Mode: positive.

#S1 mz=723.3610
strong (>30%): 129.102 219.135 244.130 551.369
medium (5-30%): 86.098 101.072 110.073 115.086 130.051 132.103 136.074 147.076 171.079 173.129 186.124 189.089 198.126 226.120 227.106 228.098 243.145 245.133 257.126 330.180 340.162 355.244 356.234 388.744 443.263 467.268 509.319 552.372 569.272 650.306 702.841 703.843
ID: Low-mass fragments fit 147.076 C5H11N2O3+, 132.103 C6H14NO2+, 130.051 C5H8NO3+, 115.086 C5H11N2O+. RT 3.8 min.

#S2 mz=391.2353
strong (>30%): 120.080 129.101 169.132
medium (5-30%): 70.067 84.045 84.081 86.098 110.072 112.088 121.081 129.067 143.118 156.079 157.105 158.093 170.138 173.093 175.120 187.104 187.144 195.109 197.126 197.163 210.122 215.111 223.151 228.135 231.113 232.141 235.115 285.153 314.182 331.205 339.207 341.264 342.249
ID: Low-mass fragments fit 120.080 C8H10N+, 84.081 C5H10N+, 84.045 C4H6NO+. Often a marker: 120.080 (phenylalanine immonium), 84.081 (lysine or pipecolate immonium), 84.045 (glutamate or glutamine fragment); isomers are possible. RT 3.7 min.

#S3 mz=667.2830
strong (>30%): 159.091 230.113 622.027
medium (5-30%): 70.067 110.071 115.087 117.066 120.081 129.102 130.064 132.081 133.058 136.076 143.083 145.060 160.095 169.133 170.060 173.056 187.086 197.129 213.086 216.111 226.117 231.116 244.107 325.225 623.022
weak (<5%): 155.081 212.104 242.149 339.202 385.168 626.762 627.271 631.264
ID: Low-mass fragments fit 159.091 C10H11N2+, 145.060 C5H9N2O3+, 132.081 C9H10N+, 120.081 C8H10N+, 117.066 C4H9N2O2+, 115.087 C5H11N2O+, 110.071 C5H8N3+. Often a marker: 159.091 (tryptophan immonium), 110.071 (histidine immonium); isomers are possible. RT 3.6 min.

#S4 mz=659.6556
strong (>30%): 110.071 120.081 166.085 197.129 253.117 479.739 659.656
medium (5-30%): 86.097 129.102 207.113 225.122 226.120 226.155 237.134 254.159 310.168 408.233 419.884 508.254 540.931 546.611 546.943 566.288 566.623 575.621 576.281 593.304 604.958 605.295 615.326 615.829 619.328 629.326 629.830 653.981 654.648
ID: Low-mass fragments fit 120.081 C8H10N+, 110.071 C5H8N3+, 86.097 C5H12N+. Often a marker: 120.081 (phenylalanine immonium), 110.071 (histidine immonium), 86.097 (leucine or isoleucine immonium); isomers are possible. RT 3.7 min.

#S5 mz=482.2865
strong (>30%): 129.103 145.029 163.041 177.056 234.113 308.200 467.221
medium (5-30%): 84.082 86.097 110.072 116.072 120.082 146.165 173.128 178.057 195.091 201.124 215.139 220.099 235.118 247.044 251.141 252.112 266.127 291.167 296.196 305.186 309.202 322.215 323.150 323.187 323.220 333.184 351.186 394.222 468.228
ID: Low-mass fragments fit 146.165 C7H20N3+, 129.103 C6H13N2O+, 116.072 C5H10NO2+, 86.097 C5H12N+. RT 3.8 min.

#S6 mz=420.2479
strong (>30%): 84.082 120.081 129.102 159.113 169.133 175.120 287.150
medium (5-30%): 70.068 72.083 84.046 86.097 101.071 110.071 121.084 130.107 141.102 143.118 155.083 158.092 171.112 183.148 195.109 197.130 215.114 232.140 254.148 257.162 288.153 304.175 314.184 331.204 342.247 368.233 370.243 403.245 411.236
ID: Low-mass fragments fit 143.118 C7H15N2O+, 120.081 C8H10N+, 101.071 C4H9N2O+, 86.097 C5H12N+. Often a marker: 120.081 (phenylalanine immonium), 86.097 (leucine or isoleucine immonium); isomers are possible. RT 3.7 min.

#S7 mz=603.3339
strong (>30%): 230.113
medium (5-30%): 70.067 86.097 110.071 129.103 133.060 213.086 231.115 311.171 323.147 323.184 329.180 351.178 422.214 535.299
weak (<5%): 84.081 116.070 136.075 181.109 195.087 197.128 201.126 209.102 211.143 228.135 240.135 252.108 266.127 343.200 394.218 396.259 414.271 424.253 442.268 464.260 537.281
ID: Low-mass fragments fit 129.103 C6H13N2O+, 86.097 C5H12N+. RT 3.7 min.

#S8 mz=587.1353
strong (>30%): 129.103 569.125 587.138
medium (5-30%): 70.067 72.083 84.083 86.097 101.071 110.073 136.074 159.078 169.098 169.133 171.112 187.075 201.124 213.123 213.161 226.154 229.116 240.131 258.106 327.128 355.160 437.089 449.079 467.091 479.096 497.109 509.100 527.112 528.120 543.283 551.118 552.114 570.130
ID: Losses from the precursor: H2O to 569.125, C2H4O2 to 527.112. Low-mass fragments fit 129.103 C6H13N2O+, 101.071 C4H9N2O+, 86.097 C5H12N+. Often a marker: 86.097 (leucine or isoleucine immonium); isomers are possible. RT 3.6 min.

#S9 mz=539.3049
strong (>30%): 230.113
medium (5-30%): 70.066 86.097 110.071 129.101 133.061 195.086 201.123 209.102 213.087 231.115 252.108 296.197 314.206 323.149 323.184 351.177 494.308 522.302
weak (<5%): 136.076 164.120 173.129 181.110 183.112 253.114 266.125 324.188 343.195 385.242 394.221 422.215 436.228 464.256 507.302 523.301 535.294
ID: Low-mass fragments fit 86.097 C5H12N+, 70.066 C4H8N+. RT 3.6 min.

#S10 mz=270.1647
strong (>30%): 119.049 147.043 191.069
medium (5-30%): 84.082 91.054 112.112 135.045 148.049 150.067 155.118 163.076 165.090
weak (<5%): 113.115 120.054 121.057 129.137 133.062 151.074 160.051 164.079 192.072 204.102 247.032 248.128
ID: Low-mass fragments fit 155.118 C8H15N2O+, 112.112 C7H14N+, 91.054 C7H7+, 84.082 C5H10N+. RT 3.5 min.

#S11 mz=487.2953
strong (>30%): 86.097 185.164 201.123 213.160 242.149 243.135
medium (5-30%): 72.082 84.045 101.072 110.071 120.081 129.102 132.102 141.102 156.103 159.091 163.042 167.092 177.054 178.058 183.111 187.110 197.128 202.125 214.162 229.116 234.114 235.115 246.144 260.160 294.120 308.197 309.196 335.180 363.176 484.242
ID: Low-mass fragments fit 159.091 C10H11N2+, 156.103 C8H14NO2+, 120.081 C8H10N+, 86.097 C5H12N+, 84.045 C4H6NO+. Often a marker: 86.097 (leucine or isoleucine immonium); isomers are possible. RT 3.7 min.

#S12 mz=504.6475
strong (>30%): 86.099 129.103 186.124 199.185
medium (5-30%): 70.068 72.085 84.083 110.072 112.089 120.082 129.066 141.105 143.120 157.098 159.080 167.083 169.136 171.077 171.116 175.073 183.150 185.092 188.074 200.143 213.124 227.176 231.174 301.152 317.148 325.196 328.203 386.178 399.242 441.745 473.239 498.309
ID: Low-mass fragments fit 171.116 C13H15+, 129.103 C6H13N2O+. RT 3.8 min.

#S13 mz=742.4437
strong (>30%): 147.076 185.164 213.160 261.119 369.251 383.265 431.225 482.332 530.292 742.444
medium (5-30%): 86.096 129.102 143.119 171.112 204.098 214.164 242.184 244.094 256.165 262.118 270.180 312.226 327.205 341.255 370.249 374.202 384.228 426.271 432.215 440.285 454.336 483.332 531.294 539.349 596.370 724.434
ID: Low-mass fragments fit 147.076 C5H11N2O3+, 143.119 C7H15N2O+, 86.096 C5H12N+. RT 3.7 min.

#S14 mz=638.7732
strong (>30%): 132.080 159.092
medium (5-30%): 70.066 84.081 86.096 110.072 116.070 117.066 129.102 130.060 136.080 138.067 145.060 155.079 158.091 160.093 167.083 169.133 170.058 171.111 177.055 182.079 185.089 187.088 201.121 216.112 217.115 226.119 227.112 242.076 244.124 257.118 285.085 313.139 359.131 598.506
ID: Low-mass fragments fit 159.092 C10H11N2+, 145.060 C5H9N2O3+, 116.070 C5H10NO2+, 86.096 C5H12N+, 84.081 C5H10N+. Often a marker: 159.092 (tryptophan immonium); isomers are possible. RT 3.7 min.

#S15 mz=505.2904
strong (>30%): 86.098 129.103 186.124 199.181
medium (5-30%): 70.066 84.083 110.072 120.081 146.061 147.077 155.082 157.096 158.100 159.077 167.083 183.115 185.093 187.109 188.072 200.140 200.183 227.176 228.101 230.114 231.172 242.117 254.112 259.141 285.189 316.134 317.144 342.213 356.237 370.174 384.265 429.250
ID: Low-mass fragments fit 129.103 C6H13N2O+, 120.081 C8H10N+. RT 3.8 min.

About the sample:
Source given for the study: food metagenome
Instrument: maXis
Study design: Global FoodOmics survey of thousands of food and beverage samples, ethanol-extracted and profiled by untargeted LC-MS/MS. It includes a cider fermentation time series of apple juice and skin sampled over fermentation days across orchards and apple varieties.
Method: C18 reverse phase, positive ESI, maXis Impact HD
Extract: ethanol-water
Material: food
Study: GFOP - Food - Plate1-26;28
